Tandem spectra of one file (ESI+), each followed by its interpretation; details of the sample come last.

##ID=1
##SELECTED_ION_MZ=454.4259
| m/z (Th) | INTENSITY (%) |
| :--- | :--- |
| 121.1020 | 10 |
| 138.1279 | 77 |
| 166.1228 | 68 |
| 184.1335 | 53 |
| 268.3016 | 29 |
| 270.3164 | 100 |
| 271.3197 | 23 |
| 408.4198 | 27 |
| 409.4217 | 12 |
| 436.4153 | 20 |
[M+H]+ of C28H55NO3; a weak lead is 10-(octadecylamino)-10-oxodecanoic acid, CCCCCCCCCCCCCCCCCCNC(=O)CCCCCCCCC(=O)O or something close to it. Likely class: Fatty Acyls. (p = 0.69). tR 538 s.
Peak assignments: 436.4153 C28H54NO2+ (loss of H2O); 408.4198 C27H54NO+ (loss of CH2O2); 270.3164 C18H40N+ (loss of C10H16O3); 268.3016 C18H38N+ (loss of C10H18O3); 184.1335 C10H18NO2+; 166.1228 C10H16NO+; 138.1279 C9H16N+; 121.1020 C9H13+
Structure candidates for C28H55NO3 [M+H]+, most likely first: 10-(octadecylamino)-10-oxodecanoic acid, CCCCCCCCCCCCCCCCCCNC(=O)CCCCCCCCC(=O)O 0.69; other 0.31

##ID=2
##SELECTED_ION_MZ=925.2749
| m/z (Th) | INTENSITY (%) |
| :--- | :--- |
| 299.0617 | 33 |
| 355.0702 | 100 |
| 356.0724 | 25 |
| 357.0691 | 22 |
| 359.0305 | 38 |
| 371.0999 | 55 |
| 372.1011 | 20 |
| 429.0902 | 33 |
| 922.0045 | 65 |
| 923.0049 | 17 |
Reads as siloxane background ion. (p = 0.95). tR 540 s.

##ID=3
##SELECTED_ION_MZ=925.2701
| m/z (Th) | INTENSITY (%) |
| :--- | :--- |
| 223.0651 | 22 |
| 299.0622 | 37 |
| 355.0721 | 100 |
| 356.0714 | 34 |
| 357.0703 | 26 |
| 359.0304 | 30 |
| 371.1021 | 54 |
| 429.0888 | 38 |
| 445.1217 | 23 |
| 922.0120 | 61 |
Reads as siloxane background ion. (p = 0.95). tR 547 s.

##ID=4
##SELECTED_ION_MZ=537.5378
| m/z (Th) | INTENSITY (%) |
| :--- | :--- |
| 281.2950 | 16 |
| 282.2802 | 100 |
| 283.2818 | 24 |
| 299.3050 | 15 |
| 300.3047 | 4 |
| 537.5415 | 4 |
[M+H]+ of C34H68N2O2; a weak lead is N-[2-(hexadecanoylamino)ethyl]hexadecanamide, CCCCCCCCCCCCCCCC(=O)NCCNC(=O)CCCCCCCCCCCCCCC or something close to it. Likely class: Fatty Acyls. (p = 0.68). tR 550 s.
Peak assignments: 537.5415 C34H69N2O2+ (precursor); 299.3050 C18H39N2O+; 282.2802 C18H36NO+; 281.2950 C18H37N2+
Structure candidates for C34H68N2O2 [M+H]+, most likely first: N-[2-(hexadecanoylamino)ethyl]hexadecanamide, CCCCCCCCCCCCCCCC(=O)NCCNC(=O)CCCCCCCCCCCCCCC 0.68; other 0.32

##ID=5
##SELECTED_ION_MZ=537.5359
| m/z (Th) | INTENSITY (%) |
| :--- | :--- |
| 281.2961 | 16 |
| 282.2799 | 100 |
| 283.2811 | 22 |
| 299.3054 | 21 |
[M+H]+ of C34H68N2O2; a weak lead is N-[2-(hexadecanoylamino)ethyl]hexadecanamide, CCCCCCCCCCCCCCCC(=O)NCCNC(=O)CCCCCCCCCCCCCCC or something close to it. Likely class: Fatty Acyls. (p = 0.68). tR 551 s.
Peak assignments: 299.3054 C18H39N2O+; 282.2799 C18H36NO+; 281.2961 C18H37N2+
Structure candidates for C34H68N2O2 [M+H]+, most likely first: N-[2-(hexadecanoylamino)ethyl]hexadecanamide, CCCCCCCCCCCCCCCC(=O)NCCNC(=O)CCCCCCCCCCCCCCC 0.68; other 0.32

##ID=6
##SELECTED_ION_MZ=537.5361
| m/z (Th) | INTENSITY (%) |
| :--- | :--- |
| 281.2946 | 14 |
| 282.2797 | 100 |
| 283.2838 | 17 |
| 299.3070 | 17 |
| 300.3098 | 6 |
[M+H]+ of C34H68N2O2; a weak lead is N-[2-(hexadecanoylamino)ethyl]hexadecanamide, CCCCCCCCCCCCCCCC(=O)NCCNC(=O)CCCCCCCCCCCCCCC or something close to it. Likely class: Fatty Acyls. (p = 0.68). tR 555 s.
Peak assignments: 299.3070 C18H39N2O+; 282.2797 C18H36NO+; 281.2946 C18H37N2+
Structure candidates for C34H68N2O2 [M+H]+, most likely first: N-[2-(hexadecanoylamino)ethyl]hexadecanamide, CCCCCCCCCCCCCCCC(=O)NCCNC(=O)CCCCCCCCCCCCCCC 0.68; other 0.32

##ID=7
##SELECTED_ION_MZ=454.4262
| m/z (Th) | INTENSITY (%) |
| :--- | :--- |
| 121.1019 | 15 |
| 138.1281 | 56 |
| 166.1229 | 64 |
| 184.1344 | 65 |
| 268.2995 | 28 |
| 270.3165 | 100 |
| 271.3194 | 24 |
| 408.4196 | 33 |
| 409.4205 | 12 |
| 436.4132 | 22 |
[M+H]+ of C28H55NO3; a weak lead is 10-(octadecylamino)-10-oxodecanoic acid, CCCCCCCCCCCCCCCCCCNC(=O)CCCCCCCCC(=O)O or something close to it. Likely class: Fatty Acyls. (p = 0.69). tR 556 s.
Peak assignments: 436.4132 C28H54NO2+ (loss of H2O); 408.4196 C27H54NO+ (loss of CH2O2); 270.3165 C18H40N+ (loss of C10H16O3); 268.2995 C18H38N+ (loss of C10H18O3); 184.1344 C10H18NO2+; 166.1229 C10H16NO+; 138.1281 C9H16N+; 121.1019 C9H13+
Structure candidates for C28H55NO3 [M+H]+, most likely first: 10-(octadecylamino)-10-oxodecanoic acid, CCCCCCCCCCCCCCCCCCNC(=O)CCCCCCCCC(=O)O 0.69; other 0.31

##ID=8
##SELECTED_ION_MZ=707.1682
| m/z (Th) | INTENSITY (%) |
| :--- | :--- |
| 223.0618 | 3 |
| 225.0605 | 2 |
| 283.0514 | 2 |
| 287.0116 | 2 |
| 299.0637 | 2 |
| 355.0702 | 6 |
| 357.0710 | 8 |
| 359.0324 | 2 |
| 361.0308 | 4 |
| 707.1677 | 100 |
Reads as siloxane background ion. A better scan would help confirm this. (p = 0.93). tR 559 s.

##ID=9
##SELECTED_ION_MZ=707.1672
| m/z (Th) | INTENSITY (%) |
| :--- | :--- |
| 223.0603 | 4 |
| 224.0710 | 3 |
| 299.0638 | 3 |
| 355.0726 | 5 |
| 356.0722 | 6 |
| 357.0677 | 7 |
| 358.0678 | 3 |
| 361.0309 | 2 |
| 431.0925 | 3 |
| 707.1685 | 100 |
Reads as siloxane background ion. A better scan would help confirm this. (p = 0.92). tR 561 s.

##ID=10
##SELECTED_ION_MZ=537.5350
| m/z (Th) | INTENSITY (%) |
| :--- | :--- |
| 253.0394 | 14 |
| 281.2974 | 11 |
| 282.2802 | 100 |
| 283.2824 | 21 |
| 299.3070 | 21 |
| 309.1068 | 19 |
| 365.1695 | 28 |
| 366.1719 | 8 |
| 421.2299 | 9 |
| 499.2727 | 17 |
[M+H]+ of C34H68N2O2; a weak lead is N-[2-(hexadecanoylamino)ethyl]hexadecanamide, CCCCCCCCCCCCCCCC(=O)NCCNC(=O)CCCCCCCCCCCCCCC or something close to it. Likely class: Fatty Acyls. (p = 0.60). tR 588 s.
Peak assignments: 299.3070 C18H39N2O+; 282.2802 C18H36NO+
Structure candidates for C34H68N2O2 [M+H]+, most likely first: N-[2-(hexadecanoylamino)ethyl]hexadecanamide, CCCCCCCCCCCCCCCC(=O)NCCNC(=O)CCCCCCCCCCCCCCC 0.60; 2-hexyl-N-[2-(2-hexyldecanoylamino)ethyl]decanamide, CCCCCCCCC(CCCCCC)C(=O)NCCNC(=O)C(CCCCCC)CCCCCCCC 0.04; other 0.36

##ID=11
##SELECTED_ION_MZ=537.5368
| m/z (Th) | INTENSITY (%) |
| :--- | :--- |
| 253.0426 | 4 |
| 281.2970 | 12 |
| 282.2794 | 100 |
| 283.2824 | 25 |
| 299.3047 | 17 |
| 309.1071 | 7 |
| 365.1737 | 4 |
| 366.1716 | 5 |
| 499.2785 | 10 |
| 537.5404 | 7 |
[M+H]+ of C34H68N2O2; a weak lead is N-[2-(hexadecanoylamino)ethyl]hexadecanamide, CCCCCCCCCCCCCCCC(=O)NCCNC(=O)CCCCCCCCCCCCCCC or something close to it. A better scan would help confirm this. (p = 0.56). tR 591 s.
Peak assignments: 537.5404 C34H69N2O2+ (precursor); 299.3047 C18H39N2O+; 282.2794 C18H36NO+
Structure candidates for C34H68N2O2 [M+H]+, most likely first: N-[2-(hexadecanoylamino)ethyl]hexadecanamide, CCCCCCCCCCCCCCCC(=O)NCCNC(=O)CCCCCCCCCCCCCCC 0.56; 2-hexyl-N-[2-(2-hexyldecanoylamino)ethyl]decanamide, CCCCCCCCC(CCCCCC)C(=O)NCCNC(=O)C(CCCCCC)CCCCCCCC 0.03; other 0.41

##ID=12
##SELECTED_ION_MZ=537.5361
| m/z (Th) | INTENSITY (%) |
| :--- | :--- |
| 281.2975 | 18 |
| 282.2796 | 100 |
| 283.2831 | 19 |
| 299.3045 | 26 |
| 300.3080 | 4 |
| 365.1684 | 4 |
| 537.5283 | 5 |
[M+H]+ of C34H68N2O2; a weak lead is N-[2-(hexadecanoylamino)ethyl]hexadecanamide, CCCCCCCCCCCCCCCC(=O)NCCNC(=O)CCCCCCCCCCCCCCC or something close to it. A better scan would help confirm this. (p = 0.56). tR 595 s.
Peak assignments: 299.3045 C18H39N2O+; 282.2796 C18H36NO+
Structure candidates for C34H68N2O2 [M+H]+, most likely first: N-[2-(hexadecanoylamino)ethyl]hexadecanamide, CCCCCCCCCCCCCCCC(=O)NCCNC(=O)CCCCCCCCCCCCCCC 0.56; 2-hexyl-N-[2-(2-hexyldecanoylamino)ethyl]decanamide, CCCCCCCCC(CCCCCC)C(=O)NCCNC(=O)C(CCCCCC)CCCCCCCC 0.03; other 0.41

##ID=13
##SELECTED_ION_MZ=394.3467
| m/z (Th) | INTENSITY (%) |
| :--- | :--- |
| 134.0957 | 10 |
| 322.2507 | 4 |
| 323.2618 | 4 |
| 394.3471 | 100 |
Likely DODPA, CC(C)(C)CC(C)(C)c1ccc(Nc2ccc(C(C)(C)CC(C)(C)C)cc2)cc1 (C28H43N, [M+H]+). Likely class: Benzene and substituted derivatives. (p = 0.70). tR 597 s.
Peak assignments: 394.3471 C28H44N+ (precursor); 323.2618 C23H33N+•; 134.0957 C9H12N+
Structure candidates for C28H43N [M+H]+, most likely first: DODPA, CC(C)(C)CC(C)(C)c1ccc(Nc2ccc(C(C)(C)CC(C)(C)C)cc2)cc1 0.70; CCCCCC(C)(C)c1ccc(Nc2ccc(C(C)(C)CCCCC)cc2)cc1 0.12; CCC(C)(C)C(C)(C)c1ccc(Nc2ccc(C(C)(C)C(C)(C)CC)cc2)cc1 0.04; other 0.14

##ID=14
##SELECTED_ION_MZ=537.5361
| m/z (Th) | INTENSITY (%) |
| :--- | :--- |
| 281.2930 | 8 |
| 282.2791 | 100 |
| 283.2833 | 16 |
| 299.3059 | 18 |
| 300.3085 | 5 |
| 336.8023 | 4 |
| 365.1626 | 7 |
[M+H]+ of C34H68N2O2; a weak lead is N-[2-(hexadecanoylamino)ethyl]hexadecanamide, CCCCCCCCCCCCCCCC(=O)NCCNC(=O)CCCCCCCCCCCCCCC or something close to it. Likely class: Fatty Acyls. (p = 0.65). tR 601 s.
Peak assignments: 299.3059 C18H39N2O+; 282.2791 C18H36NO+
Structure candidates for C34H68N2O2 [M+H]+, most likely first: N-[2-(hexadecanoylamino)ethyl]hexadecanamide, CCCCCCCCCCCCCCCC(=O)NCCNC(=O)CCCCCCCCCCCCCCC 0.65; other 0.35

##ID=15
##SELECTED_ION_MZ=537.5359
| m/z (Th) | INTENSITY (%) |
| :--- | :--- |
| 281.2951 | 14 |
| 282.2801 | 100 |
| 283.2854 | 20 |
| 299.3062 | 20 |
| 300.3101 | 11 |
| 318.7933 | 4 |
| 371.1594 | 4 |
Best ion formula, uncertain: C34H69N2O2+. A better scan would help confirm this. (p = 0.86). tR 602 s.
Peak assignments: 299.3062 C18H39N2O+; 282.2801 C18H36NO+; 281.2951 C18H37N2+
Structure candidates for C34H68N2O2 [M+H]+, most likely first: N-[2-(hexadecanoylamino)ethyl]hexadecanamide, CCCCCCCCCCCCCCCC(=O)NCCNC(=O)CCCCCCCCCCCCCCC 0.35; 2-hexyl-N-[2-(2-hexyldecanoylamino)ethyl]decanamide, CCCCCCCCC(CCCCCC)C(=O)NCCNC(=O)C(CCCCCC)CCCCCCCC 0.04; other 0.61

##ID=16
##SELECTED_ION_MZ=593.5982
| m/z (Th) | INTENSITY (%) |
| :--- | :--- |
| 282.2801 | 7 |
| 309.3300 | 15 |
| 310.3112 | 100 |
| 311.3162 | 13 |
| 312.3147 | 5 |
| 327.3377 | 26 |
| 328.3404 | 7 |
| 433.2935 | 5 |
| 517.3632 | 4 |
[M+H]+ of C38H76N2O2; probably CCCCCCCCCCCCCCCCCC(=O)NCCNC(=O)CCCCCCCCCCCCCCCCC or a near isomer. Likely class: Fatty Acyls. (p = 0.75). tR 620 s.
Peak assignments: 327.3377 C20H43N2O+; 310.3112 C20H40NO+; 282.2801 C18H36NO+
Structure candidates for C38H76N2O2 [M+H]+, most likely first: CCCCCCCCCCCCCCCCCC(=O)NCCNC(=O)CCCCCCCCCCCCCCCCC 0.75; other 0.25

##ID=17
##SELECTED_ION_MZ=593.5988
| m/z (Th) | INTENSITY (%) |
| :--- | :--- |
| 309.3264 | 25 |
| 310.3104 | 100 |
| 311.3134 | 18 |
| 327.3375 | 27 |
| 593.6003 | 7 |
[M+H]+ of C38H76N2O2; probably CCCCCCCCCCCCCCCCCC(=O)NCCNC(=O)CCCCCCCCCCCCCCCCC or a near isomer. Likely class: Fatty Acyls. (p = 0.75). tR 624 s.
Peak assignments: 593.6003 C38H77N2O2+ (precursor); 327.3375 C20H43N2O+; 310.3104 C20H40NO+; 309.3264 C20H41N2+
Structure candidates for C38H76N2O2 [M+H]+, most likely first: CCCCCCCCCCCCCCCCCC(=O)NCCNC(=O)CCCCCCCCCCCCCCCCC 0.75; other 0.25

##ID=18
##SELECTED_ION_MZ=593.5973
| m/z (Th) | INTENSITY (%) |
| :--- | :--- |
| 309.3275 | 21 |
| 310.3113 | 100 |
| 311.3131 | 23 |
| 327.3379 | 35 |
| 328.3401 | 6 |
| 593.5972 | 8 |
[M+H]+ of C38H76N2O2; probably CCCCCCCCCCCCCCCCCC(=O)NCCNC(=O)CCCCCCCCCCCCCCCCC or a near isomer. Likely class: Fatty Acyls. (p = 0.75). tR 625 s.
Peak assignments: 593.5972 C38H77N2O2+ (precursor); 327.3379 C20H43N2O+; 310.3113 C20H40NO+; 309.3275 C20H41N2+
Structure candidates for C38H76N2O2 [M+H]+, most likely first: CCCCCCCCCCCCCCCCCC(=O)NCCNC(=O)CCCCCCCCCCCCCCCCC 0.75; other 0.25

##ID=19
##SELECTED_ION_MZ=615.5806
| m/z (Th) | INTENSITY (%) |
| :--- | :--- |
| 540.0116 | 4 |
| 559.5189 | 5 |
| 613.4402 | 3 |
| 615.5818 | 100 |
The ion is C38H76N2NaO2+. This ion alone may not settle the call. tR 626 s.

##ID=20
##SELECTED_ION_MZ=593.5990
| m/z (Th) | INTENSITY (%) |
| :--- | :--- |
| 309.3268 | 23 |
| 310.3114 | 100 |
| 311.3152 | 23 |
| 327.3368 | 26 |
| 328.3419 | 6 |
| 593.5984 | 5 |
[M+H]+ of C38H76N2O2; probably CCCCCCCCCCCCCCCCCC(=O)NCCNC(=O)CCCCCCCCCCCCCCCCC or a near isomer. Likely class: Fatty Acyls. (p = 0.75). tR 628 s.
Peak assignments: 593.5984 C38H77N2O2+ (precursor); 327.3368 C20H43N2O+; 310.3114 C20H40NO+; 309.3268 C20H41N2+
Structure candidates for C38H76N2O2 [M+H]+, most likely first: CCCCCCCCCCCCCCCCCC(=O)NCCNC(=O)CCCCCCCCCCCCCCCCC 0.75; other 0.25

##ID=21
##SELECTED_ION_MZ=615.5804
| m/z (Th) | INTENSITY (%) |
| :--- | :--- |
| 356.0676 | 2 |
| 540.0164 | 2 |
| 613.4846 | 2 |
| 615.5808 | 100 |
The ion is C38H76N2NaO2+. This ion alone may not settle the call. tR 628 s.

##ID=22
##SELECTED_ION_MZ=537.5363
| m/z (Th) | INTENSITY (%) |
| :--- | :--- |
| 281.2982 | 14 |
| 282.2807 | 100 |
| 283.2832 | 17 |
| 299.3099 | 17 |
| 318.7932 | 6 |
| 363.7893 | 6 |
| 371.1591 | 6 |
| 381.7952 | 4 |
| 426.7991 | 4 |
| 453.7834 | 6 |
[M+H]+ of C34H68N2O2; a weak lead is N-[2-(hexadecanoylamino)ethyl]hexadecanamide, CCCCCCCCCCCCCCCC(=O)NCCNC(=O)CCCCCCCCCCCCCCC or something close to it. Likely class: Fatty Acyls. A better scan would help confirm this. (p = 0.68). tR 632 s.
Peak assignments: 282.2807 C18H36NO+
Structure candidates for C34H68N2O2 [M+H]+, most likely first: N-[2-(hexadecanoylamino)ethyl]hexadecanamide, CCCCCCCCCCCCCCCC(=O)NCCNC(=O)CCCCCCCCCCCCCCC 0.68; other 0.32

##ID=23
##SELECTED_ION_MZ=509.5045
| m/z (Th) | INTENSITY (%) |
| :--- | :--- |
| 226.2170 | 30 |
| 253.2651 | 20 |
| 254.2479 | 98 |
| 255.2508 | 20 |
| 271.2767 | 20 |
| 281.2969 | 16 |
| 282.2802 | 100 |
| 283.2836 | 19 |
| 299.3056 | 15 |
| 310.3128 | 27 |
[M+H]+ of C32H64N2O2; a weak lead is N-[2-(tetradecanoylamino)ethyl]hexadecanamide, CCCCCCCCCCCCCCCC(=O)NCCNC(=O)CCCCCCCCCCCCC or something close to it. Likely class: Fatty Acyls. (p = 0.50). tR 643 s.
Peak assignments: 299.3056 C18H39N2O+; 282.2802 C18H36NO+; 281.2969 C18H37N2+; 254.2479 C16H32NO+; 253.2651 C16H33N2+; 226.2170 C14H28NO+
Structure candidates for C32H64N2O2 [M+H]+, most likely first: N-[2-(tetradecanoylamino)ethyl]hexadecanamide, CCCCCCCCCCCCCCCC(=O)NCCNC(=O)CCCCCCCCCCCCC 0.50; other 0.50

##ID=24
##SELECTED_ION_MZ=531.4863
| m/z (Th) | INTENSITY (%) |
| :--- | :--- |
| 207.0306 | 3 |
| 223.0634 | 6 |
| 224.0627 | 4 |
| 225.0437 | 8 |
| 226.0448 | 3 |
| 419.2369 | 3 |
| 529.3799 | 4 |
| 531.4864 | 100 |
The ion is C32H64N2NaO2+. This ion alone may not settle the call. tR 643 s.

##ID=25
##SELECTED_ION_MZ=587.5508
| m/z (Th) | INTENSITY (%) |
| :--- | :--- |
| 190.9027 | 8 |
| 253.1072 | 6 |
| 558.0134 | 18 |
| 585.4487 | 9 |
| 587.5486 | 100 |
The ion is C36H72N2NaO2+. This ion alone may not settle the call. tR 660 s.

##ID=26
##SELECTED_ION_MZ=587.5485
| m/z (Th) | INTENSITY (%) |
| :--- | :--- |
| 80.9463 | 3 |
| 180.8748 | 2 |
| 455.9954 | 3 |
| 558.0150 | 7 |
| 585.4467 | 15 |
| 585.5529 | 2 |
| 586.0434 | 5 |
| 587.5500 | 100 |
The ion is C36H72N2NaO2+. This ion alone may not settle the call. tR 661 s.

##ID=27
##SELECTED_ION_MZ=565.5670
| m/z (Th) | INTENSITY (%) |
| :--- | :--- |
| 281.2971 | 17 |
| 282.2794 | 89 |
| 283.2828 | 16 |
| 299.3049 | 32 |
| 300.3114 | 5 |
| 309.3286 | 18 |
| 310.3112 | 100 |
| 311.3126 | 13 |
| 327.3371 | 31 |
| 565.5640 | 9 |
[M+H]+ of C36H72N2O2; probably N-[2-(hexadecanoylamino)ethyl]octadecanamide, CCCCCCCCCCCCCCCCCC(=O)NCCNC(=O)CCCCCCCCCCCCCCC or a near isomer. Likely class: Fatty Acyls. (p = 0.73). tR 663 s.
Peak assignments: 565.5640 C36H73N2O2+ (precursor); 327.3371 C20H43N2O+; 310.3112 C20H40NO+; 299.3049 C18H39N2O+; 282.2794 C18H36NO+
Structure candidates for C36H72N2O2 [M+H]+, most likely first: N-[2-(hexadecanoylamino)ethyl]octadecanamide, CCCCCCCCCCCCCCCCCC(=O)NCCNC(=O)CCCCCCCCCCCCCCC 0.73; other 0.27

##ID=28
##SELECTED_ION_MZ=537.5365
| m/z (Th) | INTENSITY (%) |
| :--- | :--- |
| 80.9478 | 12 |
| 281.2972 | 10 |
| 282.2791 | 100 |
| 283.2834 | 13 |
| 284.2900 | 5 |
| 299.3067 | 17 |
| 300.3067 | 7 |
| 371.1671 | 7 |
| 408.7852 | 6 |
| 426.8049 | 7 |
[M+H]+ of C34H68N2O2; a weak lead is N-[2-(hexadecanoylamino)ethyl]hexadecanamide, CCCCCCCCCCCCCCCC(=O)NCCNC(=O)CCCCCCCCCCCCCCC or something close to it. Likely class: Fatty Acyls. A better scan would help confirm this. (p = 0.68). tR 664 s.
Peak assignments: 299.3067 C18H39N2O+; 282.2791 C18H36NO+
Structure candidates for C34H68N2O2 [M+H]+, most likely first: N-[2-(hexadecanoylamino)ethyl]hexadecanamide, CCCCCCCCCCCCCCCC(=O)NCCNC(=O)CCCCCCCCCCCCCCC 0.68; other 0.32

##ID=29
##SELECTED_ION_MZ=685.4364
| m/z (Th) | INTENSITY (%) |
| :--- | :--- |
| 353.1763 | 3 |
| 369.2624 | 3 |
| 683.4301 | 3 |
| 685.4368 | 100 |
The ion is C42H63NaO4P+. This ion alone may not settle the call. tR 674 s.

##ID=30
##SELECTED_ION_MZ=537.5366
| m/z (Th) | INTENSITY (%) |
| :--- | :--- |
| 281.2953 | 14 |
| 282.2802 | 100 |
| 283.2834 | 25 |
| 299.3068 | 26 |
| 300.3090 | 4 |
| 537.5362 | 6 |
[M+H]+ of C34H68N2O2; a weak lead is N-[2-(hexadecanoylamino)ethyl]hexadecanamide, CCCCCCCCCCCCCCCC(=O)NCCNC(=O)CCCCCCCCCCCCCCC or something close to it. Likely class: Fatty Acyls. (p = 0.68). tR 686 s.
Peak assignments: 537.5362 C34H69N2O2+ (precursor); 299.3068 C18H39N2O+; 282.2802 C18H36NO+; 281.2953 C18H37N2+
Structure candidates for C34H68N2O2 [M+H]+, most likely first: N-[2-(hexadecanoylamino)ethyl]hexadecanamide, CCCCCCCCCCCCCCCC(=O)NCCNC(=O)CCCCCCCCCCCCCCC 0.68; other 0.32

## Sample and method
Acquired on: maXis
Run type: blank
Study: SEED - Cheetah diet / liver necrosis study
Tags: cheetah, liver, diet, food, fecal
